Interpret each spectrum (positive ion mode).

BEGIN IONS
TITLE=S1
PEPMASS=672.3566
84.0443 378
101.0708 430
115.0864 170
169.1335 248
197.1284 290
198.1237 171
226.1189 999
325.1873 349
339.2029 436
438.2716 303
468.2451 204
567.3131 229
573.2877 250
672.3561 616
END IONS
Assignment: Tentative composition C29H50N7O11+. RT = 176 s.
Assigned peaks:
- 84.0443 C4H6NO+
- 101.0708 C4H9N2O+
- 115.0864 C5H11N2O+
- 169.1335 C9H17N2O+
- 197.1284 C10H17N2O2+
- 198.1237 C9H16N3O2+
- 226.1189 C10H16N3O3+
- 325.1873 C15H25N4O4+
- 339.2029 C16H27N4O4+
- 438.2716 C21H36N5O5+
- 567.3131 C26H43N6O8+
- 573.2877 C24H41N6O10+ (loss of C5H9NO)
- 672.3561 C29H50N7O11+ precursor

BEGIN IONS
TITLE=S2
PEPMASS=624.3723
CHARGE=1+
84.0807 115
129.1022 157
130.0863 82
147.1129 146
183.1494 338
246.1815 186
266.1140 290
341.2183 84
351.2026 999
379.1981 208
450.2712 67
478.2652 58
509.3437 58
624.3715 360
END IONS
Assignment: Ion C29H50N7O8+, likely [M+H]+ of C29H49N7O8; structure open. RT = 178 s.
Assigned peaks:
- 84.0807 C5H10N+
- 129.1022 C6H13N2O+
- 130.0863 C6H12NO2+
- 147.1129 C6H15N2O2+
- 183.1494 C10H19N2O+
- 246.1815 C11H24N3O3+
- 379.1981 C18H27N4O5+
- 450.2712 C22H36N5O5+
- 478.2652 C23H36N5O6+
- 509.3437 C25H45N6O5+
- 624.3715 C29H50N7O8+ precursor

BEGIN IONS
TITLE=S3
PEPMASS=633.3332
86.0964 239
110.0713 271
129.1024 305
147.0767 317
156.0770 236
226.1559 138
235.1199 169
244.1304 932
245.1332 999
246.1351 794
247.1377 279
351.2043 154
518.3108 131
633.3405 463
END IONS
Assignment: Small ions: 156.0770 C6H10N3O2+, 147.0767 C5H11N2O3+, 129.1024 C6H13N2O+, 110.0713 C5H8N3+, 86.0964 C5H12N+. Commonly read as 110.0713 (histidine immonium), 86.0964 (leucine or isoleucine immonium), though other structures fit. RT = 178 s

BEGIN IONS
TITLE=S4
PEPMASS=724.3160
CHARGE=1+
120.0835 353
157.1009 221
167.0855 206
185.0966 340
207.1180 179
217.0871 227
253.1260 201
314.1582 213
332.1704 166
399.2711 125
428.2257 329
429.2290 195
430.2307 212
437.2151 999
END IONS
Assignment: Ion C31H46N7O13+, likely [M+H]+ of C31H45N7O13; structure open. This scan alone may not settle the call. RT = 178 s.
Assigned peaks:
- 157.1009 C12H13+
- 167.0855 C13H11+
- 185.0966 C13H13O+
- 253.1260 C6H17N6O5+
- 428.2257 C17H30N7O6+
- 429.2290 C14H33N6O9+
- 437.2151 C19H29N6O6+

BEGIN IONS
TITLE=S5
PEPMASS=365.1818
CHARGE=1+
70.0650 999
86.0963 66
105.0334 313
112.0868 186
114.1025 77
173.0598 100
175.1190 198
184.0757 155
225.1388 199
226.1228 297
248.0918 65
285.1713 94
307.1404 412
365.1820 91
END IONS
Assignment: Tentative composition C17H25N4O5+. RT = 175 s.
Assigned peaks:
- 70.0650 C4H8N+
- 86.0963 C5H12N+
- 105.0334 C7H5O+
- 112.0868 C5H10N3+
- 114.1025 C5H12N3+
- 173.0598 C11H9O2+
- 175.1190 C6H15N4O2+
- 184.0757 C12H10NO+
- 225.1388 C15H17N2+
- 226.1228 C15H16NO+
- 248.0918 C13H14NO4+
- 285.1713 C16H21N4O+ (loss of CH4O4)
- 307.1404 C14H19N4O4+ (loss of C3H6O)
- 365.1820 C17H25N4O5+ precursor

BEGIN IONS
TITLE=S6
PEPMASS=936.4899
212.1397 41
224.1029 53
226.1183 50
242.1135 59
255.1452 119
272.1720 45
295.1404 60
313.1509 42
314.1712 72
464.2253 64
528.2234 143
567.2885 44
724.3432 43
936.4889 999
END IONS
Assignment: No annotation. RT = 176 s

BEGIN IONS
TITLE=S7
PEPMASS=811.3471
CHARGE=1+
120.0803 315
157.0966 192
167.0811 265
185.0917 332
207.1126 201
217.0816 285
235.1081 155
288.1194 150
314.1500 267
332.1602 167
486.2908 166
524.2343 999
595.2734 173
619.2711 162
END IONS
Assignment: Small ions: 120.0803 C8H10N+. Commonly read as 120.0803 (phenylalanine immonium), though other structures fit. RT = 177 s

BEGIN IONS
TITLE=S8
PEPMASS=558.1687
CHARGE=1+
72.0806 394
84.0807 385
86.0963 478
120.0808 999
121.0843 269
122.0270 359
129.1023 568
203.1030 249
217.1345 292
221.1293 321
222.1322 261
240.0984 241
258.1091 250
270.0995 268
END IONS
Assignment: Ion C22H32N5O8S2+, likely [M+H]+ of C22H31N5O8S2; structure open. This scan alone may not settle the call. RT = 176 s.
Assigned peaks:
- 72.0806 C4H10N+
- 84.0807 C5H10N+
- 86.0963 C5H12N+
- 120.0808 C8H10N+
- 122.0270 C3H8NO2S+
- 129.1023 C6H13N2O+
- 203.1030 C8H15N2O4+
- 217.1345 C13H17N2O+
- 221.1293 C12H17N2O2+
- 240.0984 C10H14N3O4+

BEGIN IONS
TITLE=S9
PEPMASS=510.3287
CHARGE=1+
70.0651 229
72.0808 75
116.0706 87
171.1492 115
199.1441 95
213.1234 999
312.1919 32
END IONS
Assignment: [M+H]+ of C25H43N5O6; a weak lead is CC(C)C(N)C(=O)NC(C(=O)NC(C(=O)N1CCCC1C(=O)N1CCCC1C(=O)O)C(C)C)C(C)C or something close to it. Class: Polypeptides. RT = 184 s.
Structure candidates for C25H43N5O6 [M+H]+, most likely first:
- CC(C)C(N)C(=O)NC(C(=O)NC(C(=O)N1CCCC1C(=O)N1CCCC1C(=O)O)C(C)C)C(C)C (66%)
- not listed (34%)
Assigned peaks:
- 70.0651 C4H8N+
- 72.0808 C4H10N+
- 116.0706 C5H10NO2+
- 171.1492 C9H19N2O+
- 199.1441 C10H19N2O2+
- 213.1234 C10H17N2O3+

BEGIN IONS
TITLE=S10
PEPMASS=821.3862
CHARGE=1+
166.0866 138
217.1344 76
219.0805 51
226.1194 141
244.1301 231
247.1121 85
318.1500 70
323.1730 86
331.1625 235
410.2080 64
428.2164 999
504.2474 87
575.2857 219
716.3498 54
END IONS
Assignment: Tentative composition C37H57N8O11S+. This spectrum alone may not be enough to confirm it. RT = 182 s.
Structure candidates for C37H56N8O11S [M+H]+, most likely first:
- CCC(C)C(NC(=O)C1CCCN1C(=O)C(CCSC)NC(=O)C(N)CC(=O)O)C(=O)NC(CCC(N)=O)C(=O)NC(C)C(=O)NC(Cc1ccccc1)C(=O)O (11%)
- not listed (89%)
Assigned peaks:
- 217.1344 C13H17N2O+
- 226.1194 C10H16N3O3+
- 323.1730 C16H19N8+
- 716.3498 C35H50N5O11+

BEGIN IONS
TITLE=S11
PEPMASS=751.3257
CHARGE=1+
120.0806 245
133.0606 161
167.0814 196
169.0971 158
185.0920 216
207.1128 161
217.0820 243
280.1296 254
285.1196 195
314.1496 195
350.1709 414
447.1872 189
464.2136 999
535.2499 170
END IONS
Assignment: Formula candidates: C31H51N4O17+ 0.32. Small ions: 169.0971 C8H13N2O2+, 167.0814 C8H11N2O2+, 120.0806 C8H10N+. Commonly read as 120.0806 (phenylalanine immonium), though other structures fit. RT = 175 s

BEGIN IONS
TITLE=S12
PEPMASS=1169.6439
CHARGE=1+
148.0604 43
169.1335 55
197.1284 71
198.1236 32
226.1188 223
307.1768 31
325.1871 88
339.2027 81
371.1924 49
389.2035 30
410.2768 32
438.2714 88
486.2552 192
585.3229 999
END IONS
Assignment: Tentative composition C52H89N12O18+. This ion alone may not settle the call. Some main peaks are unassigned, so the spectrum may be mixed. RT = 184 s

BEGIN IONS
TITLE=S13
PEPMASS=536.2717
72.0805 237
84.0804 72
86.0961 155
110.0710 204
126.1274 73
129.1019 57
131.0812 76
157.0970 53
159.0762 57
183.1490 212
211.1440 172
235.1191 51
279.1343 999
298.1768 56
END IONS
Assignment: Tentative composition C25H38N5O8+. RT = 180 s.
Assigned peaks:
- 72.0805 C4H10N+
- 84.0804 C5H10N+
- 86.0961 C5H12N+
- 110.0710 C5H8N3+
- 126.1274 C8H16N+
- 129.1019 C6H13N2O+
- 131.0812 C5H11N2O2+
- 157.0970 C7H13N2O2+
- 159.0762 C6H11N2O3+
- 183.1490 C10H19N2O+
- 211.1440 C11H19N2O2+
- 235.1191 C11H15N4O2+
- 279.1343 C14H19N2O4+
- 298.1768 C14H24N3O4+

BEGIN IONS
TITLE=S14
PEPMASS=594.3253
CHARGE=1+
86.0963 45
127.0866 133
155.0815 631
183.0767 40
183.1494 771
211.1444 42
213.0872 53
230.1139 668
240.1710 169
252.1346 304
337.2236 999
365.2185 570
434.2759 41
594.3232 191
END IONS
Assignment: [M+H]+ of C27H43N7O8; a weak lead is CCC(C)C(NC(=O)C1CCCN1C(=O)CNC(=O)C1CCCN1)C(=O)N1CCCC1C(=O)NC(CC(N)=O)C(=O)O or something close to it. RT = 178 s.
Structure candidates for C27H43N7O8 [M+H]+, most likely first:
- CCC(C)C(NC(=O)C1CCCN1C(=O)CNC(=O)C1CCCN1)C(=O)N1CCCC1C(=O)NC(CC(N)=O)C(=O)O (40%)
- CC(C)CC(NC(=O)C1CCCN1C(=O)CNC(=O)C1CCCN1)C(=O)N1CCCC1C(=O)NC(CC(N)=O)C(=O)O (in silico) (4%)
- not listed (56%)
Assigned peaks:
- 86.0963 C5H12N+
- 127.0866 C6H11N2O+
- 155.0815 C7H11N2O2+
- 183.0767 C8H11N2O3+
- 183.1494 C10H19N2O+
- 211.1444 C11H19N2O2+
- 213.0872 C9H13N2O4+
- 240.1710 C12H22N3O2+
- 252.1346 C12H18N3O3+
- 337.2236 C17H29N4O3+
- 594.3232 C27H44N7O8+ precursor

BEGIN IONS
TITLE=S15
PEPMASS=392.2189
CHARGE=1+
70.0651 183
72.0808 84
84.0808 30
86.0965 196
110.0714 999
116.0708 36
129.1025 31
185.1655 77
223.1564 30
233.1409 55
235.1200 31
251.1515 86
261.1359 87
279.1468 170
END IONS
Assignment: Tentative composition C20H30N3O5+. RT = 179 s.
Assigned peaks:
- 70.0651 C4H8N+
- 72.0808 C4H10N+
- 86.0965 C5H12N+
- 110.0714 C5H8N3+
- 185.1655 C10H21N2O+
- 279.1468 C15H21NO4+•

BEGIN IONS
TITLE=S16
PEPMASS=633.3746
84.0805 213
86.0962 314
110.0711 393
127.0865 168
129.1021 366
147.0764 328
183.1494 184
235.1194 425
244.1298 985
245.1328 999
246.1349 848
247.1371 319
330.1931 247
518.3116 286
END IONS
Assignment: Small ions: 147.0764 C5H11N2O3+, 129.1021 C6H13N2O+, 127.0865 C6H11N2O+, 110.0711 C5H8N3+, 86.0962 C5H12N+, 84.0805 C5H10N+. Commonly read as 110.0711 (histidine immonium), 86.0962 (leucine or isoleucine immonium), 84.0805 (lysine or pipecolate immonium), though other structures fit. RT = 180 s

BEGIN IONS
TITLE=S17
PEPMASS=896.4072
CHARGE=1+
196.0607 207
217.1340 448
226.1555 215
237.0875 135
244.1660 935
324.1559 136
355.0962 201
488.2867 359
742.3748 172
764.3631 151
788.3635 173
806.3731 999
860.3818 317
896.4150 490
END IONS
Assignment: Mass differences fit C5H8O4 to 764.3631. RT = 181 s

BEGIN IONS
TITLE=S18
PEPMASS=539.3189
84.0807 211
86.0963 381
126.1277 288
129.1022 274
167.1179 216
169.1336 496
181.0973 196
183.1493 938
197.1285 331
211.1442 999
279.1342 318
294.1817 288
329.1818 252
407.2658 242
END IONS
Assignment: Tentative composition C25H43N6O7+. RT = 180 s.
Assigned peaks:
- 84.0807 C5H10N+
- 86.0963 C5H12N+
- 126.1277 C8H16N+
- 129.1022 C6H13N2O+
- 167.1179 C9H15N2O+
- 169.1336 C9H17N2O+
- 181.0973 C9H13N2O2+
- 183.1493 C10H19N2O+
- 197.1285 C10H17N2O2+
- 211.1442 C11H19N2O2+
- 294.1817 C15H24N3O3+
- 329.1818 C14H25N4O5+
- 407.2658 C21H35N4O4+

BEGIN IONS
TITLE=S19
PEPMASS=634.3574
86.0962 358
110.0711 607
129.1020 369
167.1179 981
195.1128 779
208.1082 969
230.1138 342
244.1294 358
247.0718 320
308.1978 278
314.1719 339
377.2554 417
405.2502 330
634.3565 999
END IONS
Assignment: Small ions: 167.1179 C9H15N2O+, 129.1020 C6H13N2O+, 110.0711 C5H8N3+, 86.0962 C5H12N+. Commonly read as 110.0711 (histidine immonium), 86.0962 (leucine or isoleucine immonium), though other structures fit. RT = 179 s

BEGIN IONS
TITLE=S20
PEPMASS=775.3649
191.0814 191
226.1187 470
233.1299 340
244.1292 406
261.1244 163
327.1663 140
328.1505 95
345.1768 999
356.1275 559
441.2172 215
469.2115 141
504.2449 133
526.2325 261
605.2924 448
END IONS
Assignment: Not annotated. RT = 183 s

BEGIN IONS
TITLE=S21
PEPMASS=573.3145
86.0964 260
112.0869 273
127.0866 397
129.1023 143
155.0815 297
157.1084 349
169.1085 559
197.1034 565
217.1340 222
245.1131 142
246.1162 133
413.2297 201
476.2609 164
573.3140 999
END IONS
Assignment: [M+H]+ of C27H40N8O6; a weak lead is NC(N)=NCCCC(N)C(=O)NCC(=O)N1CCCC1C(=O)NC(Cc1ccccc1)C(=O)N1CCCC1C(=O)O or something close to it. Class: Polypeptides. RT = 185 s.
Structure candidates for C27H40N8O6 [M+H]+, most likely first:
- NC(N)=NCCCC(N)C(=O)NCC(=O)N1CCCC1C(=O)NC(Cc1ccccc1)C(=O)N1CCCC1C(=O)O (14%)
- not listed (86%)
Assigned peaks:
- 86.0964 C5H12N+
- 112.0869 C5H10N3+
- 127.0866 C6H11N2O+
- 129.1023 C6H13N2O+
- 155.0815 C7H11N2O2+
- 157.1084 C6H13N4O+
- 169.1085 C7H13N4O+
- 197.1034 C8H13N4O2+
- 217.1340 C13H17N2O+
- 245.1131 C10H17N2O5+
- 413.2297 C21H29N6O3+
- 476.2609 C22H34N7O5+ (loss of C5H7NO)
- 573.3140 C27H41N8O6+ precursor

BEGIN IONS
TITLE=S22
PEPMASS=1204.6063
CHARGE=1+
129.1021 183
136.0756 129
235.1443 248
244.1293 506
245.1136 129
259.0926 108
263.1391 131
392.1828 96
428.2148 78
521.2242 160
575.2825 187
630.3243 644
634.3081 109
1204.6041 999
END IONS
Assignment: Small ions: 136.0756 C8H10NO+, 129.1021 C6H13N2O+. Commonly read as 136.0756 (tyrosine immonium), though other structures fit. RT = 180 s

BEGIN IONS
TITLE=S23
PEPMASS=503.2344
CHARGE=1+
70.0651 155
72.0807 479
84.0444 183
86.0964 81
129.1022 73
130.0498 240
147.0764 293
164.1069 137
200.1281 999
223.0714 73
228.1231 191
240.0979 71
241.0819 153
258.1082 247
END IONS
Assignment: Small ions: 164.1069 C10H14NO+, 147.0764 C5H11N2O3+, 130.0498 C5H8NO3+, 129.1022 C6H13N2O+, 86.0964 C5H12N+, 84.0444 C4H6NO+, 72.0807 C4H10N+, 70.0651 C4H8N+. Commonly read as 84.0444 (glutamate or glutamine fragment), 70.0651 (proline immonium), though other structures fit. RT = 176 s

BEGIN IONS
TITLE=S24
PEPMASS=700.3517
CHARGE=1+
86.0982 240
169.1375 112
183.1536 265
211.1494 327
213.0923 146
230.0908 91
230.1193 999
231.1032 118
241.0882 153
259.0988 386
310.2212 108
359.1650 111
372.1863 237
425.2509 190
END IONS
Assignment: Ion C30H50N7O12+, likely [M+H]+ of C30H49N7O12; structure open. RT = 177 s

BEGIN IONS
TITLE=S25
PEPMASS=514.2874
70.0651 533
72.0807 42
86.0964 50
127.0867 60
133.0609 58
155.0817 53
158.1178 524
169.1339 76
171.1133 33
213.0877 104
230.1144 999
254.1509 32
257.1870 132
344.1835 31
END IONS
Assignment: Ion C23H40N5O8+, likely [M+H]+ of C23H39N5O8; structure open. This scan alone may not settle the call. RT = 178 s.
Assigned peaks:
- 70.0651 C4H8N+
- 72.0807 C4H10N+
- 86.0964 C5H12N+
- 127.0867 C6H11N2O+
- 133.0609 C4H9N2O3+
- 155.0817 C7H11N2O2+
- 158.1178 C8H16NO2+
- 169.1339 C9H17N2O+
- 213.0877 C9H13N2O4+
- 230.1144 C9H16N3O4+
- 257.1870 C13H25N2O3+

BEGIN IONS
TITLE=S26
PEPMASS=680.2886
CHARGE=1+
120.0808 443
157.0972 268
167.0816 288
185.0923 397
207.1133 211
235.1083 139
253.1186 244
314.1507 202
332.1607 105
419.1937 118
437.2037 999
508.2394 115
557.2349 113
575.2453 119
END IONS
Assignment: Formula candidates: C28H46N3O16+ 0.08. Small ions: 167.0816 C8H11N2O2+, 157.0972 C7H13N2O2+, 120.0808 C8H10N+. Commonly read as 120.0808 (phenylalanine immonium), though other structures fit. RT = 175 s

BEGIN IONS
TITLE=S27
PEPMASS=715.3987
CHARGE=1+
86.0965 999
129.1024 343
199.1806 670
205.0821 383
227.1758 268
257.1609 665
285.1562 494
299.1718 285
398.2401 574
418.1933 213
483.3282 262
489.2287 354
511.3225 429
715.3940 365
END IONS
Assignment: Formula candidates: C30H59N4O15+ 0.08. Small ions: 129.1024 C6H13N2O+, 86.0965 C5H12N+. Commonly read as 86.0965 (leucine or isoleucine immonium), though other structures fit. RT = 181 s

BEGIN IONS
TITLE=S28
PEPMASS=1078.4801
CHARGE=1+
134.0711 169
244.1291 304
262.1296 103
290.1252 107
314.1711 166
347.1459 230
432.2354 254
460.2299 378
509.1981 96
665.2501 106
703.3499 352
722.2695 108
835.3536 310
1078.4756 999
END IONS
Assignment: Small ions: 134.0711 C7H8N3+. RT = 182 s

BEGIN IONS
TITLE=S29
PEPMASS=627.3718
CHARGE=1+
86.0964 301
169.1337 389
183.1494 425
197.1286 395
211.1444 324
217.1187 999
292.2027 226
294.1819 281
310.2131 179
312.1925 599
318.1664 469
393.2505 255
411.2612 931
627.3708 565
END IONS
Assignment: [M+H]+ of C29H50N6O9; a weak lead is CCC(C)C(NC(=O)C1CCCN1C(=O)C(N)C(C)C)C(=O)NC(C(=O)N1CCCC1C(=O)NC(C(=O)O)C(C)O)C(C)O or something close to it. Class: Polypeptides. RT = 177 s.
Structure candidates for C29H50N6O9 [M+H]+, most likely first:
- CCC(C)C(NC(=O)C1CCCN1C(=O)C(N)C(C)C)C(=O)NC(C(=O)N1CCCC1C(=O)NC(C(=O)O)C(C)O)C(C)O (26%)
- CC(C)CC(NC(=O)C1CCCN1C(=O)C(N)C(C)C)C(=O)NC(C(=O)N1CCCC1C(=O)NC(C(=O)O)C(C)O)C(C)O (in silico) (6%)
- not listed (68%)
Assigned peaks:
- 86.0964 C5H12N+
- 169.1337 C9H17N2O+
- 183.1494 C10H19N2O+
- 197.1286 C10H17N2O2+
- 211.1444 C11H19N2O2+
- 292.2027 C16H26N3O2+
- 294.1819 C15H24N3O3+
- 310.2131 C16H28N3O3+
- 312.1925 C15H26N3O4+
- 318.1664 C13H24N3O6+
- 393.2505 C20H33N4O4+
- 411.2612 C20H35N4O5+
- 627.3708 C29H51N6O9+ precursor

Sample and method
Organism or sample type: Escherichia coli
Instrument: Orbitrap ID-X
Sample metadata: medium: LB; extract: XAD resin; method: Orbitrap ID-X LC-MS/MS
Project: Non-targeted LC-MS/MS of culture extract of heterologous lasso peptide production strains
